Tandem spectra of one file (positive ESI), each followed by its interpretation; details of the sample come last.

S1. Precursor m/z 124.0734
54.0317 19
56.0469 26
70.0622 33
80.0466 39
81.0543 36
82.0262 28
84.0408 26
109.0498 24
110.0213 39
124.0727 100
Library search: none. No formula scored well. Precursor loses C3H6 to 82.0262. Elutes at 0.4 min.

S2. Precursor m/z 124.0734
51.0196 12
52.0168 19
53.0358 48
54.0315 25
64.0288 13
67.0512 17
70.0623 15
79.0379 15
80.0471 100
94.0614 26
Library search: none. No formula scored well. Low-mass fragments fit 79.0379 C2H7O3+, 52.0168 C3H2N+. Elutes at 0.4 min.

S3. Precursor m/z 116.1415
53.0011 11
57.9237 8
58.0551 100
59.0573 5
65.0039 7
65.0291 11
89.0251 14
Best ion formula, uncertain: C7H18N+. Much of the strong signal is not assigned to this ion. Elutes at 0.4 min.

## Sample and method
Source: Antarctic bacteria
Instrument: Agilent QTOF
Study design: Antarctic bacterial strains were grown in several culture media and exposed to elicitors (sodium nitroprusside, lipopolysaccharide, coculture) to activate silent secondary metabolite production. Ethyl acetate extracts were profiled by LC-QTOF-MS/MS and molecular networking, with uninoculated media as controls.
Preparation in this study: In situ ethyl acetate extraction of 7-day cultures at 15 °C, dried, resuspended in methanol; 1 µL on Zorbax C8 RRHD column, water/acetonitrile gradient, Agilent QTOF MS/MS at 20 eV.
Treatment: untreated control
Medium: GYA
Data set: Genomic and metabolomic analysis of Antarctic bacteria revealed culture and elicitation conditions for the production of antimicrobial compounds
